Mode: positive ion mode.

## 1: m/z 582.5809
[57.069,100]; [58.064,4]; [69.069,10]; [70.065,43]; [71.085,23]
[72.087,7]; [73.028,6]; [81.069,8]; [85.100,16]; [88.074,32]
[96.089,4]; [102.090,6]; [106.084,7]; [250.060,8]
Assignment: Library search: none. No confident formula. Fragments with one fitting formula: 71.085 C5H11+, 70.065 C4H8N+, 57.069 C4H9+. RT 3.5 min.

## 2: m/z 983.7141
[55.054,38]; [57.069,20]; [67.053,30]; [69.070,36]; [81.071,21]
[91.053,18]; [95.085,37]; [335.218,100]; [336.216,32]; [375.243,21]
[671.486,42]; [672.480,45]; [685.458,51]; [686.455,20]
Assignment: Likely formula C57H100O11 ([M+Na]+, ion C57H100NaO11+). Likely class: Glycerolipids. (p = 0.93). RT 3.5 min.

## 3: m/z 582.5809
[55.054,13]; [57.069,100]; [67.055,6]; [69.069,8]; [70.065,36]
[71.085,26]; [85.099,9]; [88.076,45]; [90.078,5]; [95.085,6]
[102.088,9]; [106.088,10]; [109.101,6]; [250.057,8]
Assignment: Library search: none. Tentative formulas, best first: C37H76NO3+ (score 0.74, explains 65%). The first would be C37H75NO3 as [M+H]+. If C37H76NO3+: peaks explained: 88.076 C4H10NO+, 70.065 C4H8N+, 57.069 C4H9+. RT 3.5 min.

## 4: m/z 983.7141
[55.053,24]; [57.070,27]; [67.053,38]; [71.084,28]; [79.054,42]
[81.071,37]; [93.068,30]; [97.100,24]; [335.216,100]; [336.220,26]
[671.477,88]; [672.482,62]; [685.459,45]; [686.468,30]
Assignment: Likely formula C57H100O11 ([M+Na]+, ion C57H100NaO11+). Likely class: Glycerolipids. (p = 0.93). RT 3.5 min.

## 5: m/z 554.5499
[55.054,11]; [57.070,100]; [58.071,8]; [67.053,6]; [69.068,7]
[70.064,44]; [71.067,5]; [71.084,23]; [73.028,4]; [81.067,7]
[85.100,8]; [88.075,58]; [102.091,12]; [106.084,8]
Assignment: Assigned ions: 85.100 C6H13+, 71.084 C5H11+, 57.070 C4H9+, 55.054 C4H7+. Tentative composition C35H72NO3+. (p = 0.88). RT 3.5 min.

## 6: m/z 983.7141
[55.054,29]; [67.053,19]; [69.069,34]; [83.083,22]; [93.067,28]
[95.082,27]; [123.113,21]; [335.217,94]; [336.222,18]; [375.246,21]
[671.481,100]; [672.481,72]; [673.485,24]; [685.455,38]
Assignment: Likely formula C57H100O11 ([M+Na]+, ion C57H100NaO11+). Likely class: Glycerolipids. (p = 0.94). RT 3.5 min.

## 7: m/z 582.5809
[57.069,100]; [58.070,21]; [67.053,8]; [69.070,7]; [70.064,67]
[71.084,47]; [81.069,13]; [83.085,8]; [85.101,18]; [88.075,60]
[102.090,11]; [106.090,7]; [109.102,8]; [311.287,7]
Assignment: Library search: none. Tentative formulas, best first: C37H76NO3+ (score 0.81, explains 79%). The first would be C37H75NO3 as [M+H]+. Fragments with one fitting formula: 88.075 C4H10NO+, 70.064 C4H8N+, 57.069 C4H9+. RT 3.5 min.

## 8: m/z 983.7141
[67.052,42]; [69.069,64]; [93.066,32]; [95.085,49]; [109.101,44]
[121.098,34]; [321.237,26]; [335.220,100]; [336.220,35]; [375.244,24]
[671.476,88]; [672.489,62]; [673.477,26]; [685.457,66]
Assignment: Likely formula C57H100O11 ([M+Na]+, ion C57H100NaO11+). (p = 0.91). RT 3.5 min.

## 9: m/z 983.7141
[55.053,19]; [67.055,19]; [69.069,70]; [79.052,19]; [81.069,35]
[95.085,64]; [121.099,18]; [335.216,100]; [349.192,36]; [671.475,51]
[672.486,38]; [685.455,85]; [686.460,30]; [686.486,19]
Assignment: Tentative composition C57H100NaO11+. RT 3.5 min.

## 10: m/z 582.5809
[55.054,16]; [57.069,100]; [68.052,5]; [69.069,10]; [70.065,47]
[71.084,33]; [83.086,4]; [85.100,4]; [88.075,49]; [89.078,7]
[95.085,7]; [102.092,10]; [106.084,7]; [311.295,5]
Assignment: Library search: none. Tentative formulas, best first: C37H76NO3+ (score 0.80, explains 79%). The first would be C37H75NO3 as [M+H]+. Fragments with one fitting formula: 88.075 C4H10NO+, 70.065 C4H8N+, 57.069 C4H9+. RT 3.5 min.

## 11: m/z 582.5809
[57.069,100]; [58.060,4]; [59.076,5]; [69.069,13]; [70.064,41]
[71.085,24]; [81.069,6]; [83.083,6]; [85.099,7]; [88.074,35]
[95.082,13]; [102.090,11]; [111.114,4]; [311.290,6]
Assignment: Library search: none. Tentative formulas, best first: C37H76NO3+ (score 0.76, explains 66%). The first would be C37H75NO3 as [M+H]+. Fragments with one fitting formula: 88.074 C4H10NO+, 70.064 C4H8N+, 57.069 C4H9+. RT 3.5 min.

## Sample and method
Species: Antarctic bacteria
Instrument: Agilent QTOF
Treatment: sodium nitroprusside (SNP)
Medium: M2
Project: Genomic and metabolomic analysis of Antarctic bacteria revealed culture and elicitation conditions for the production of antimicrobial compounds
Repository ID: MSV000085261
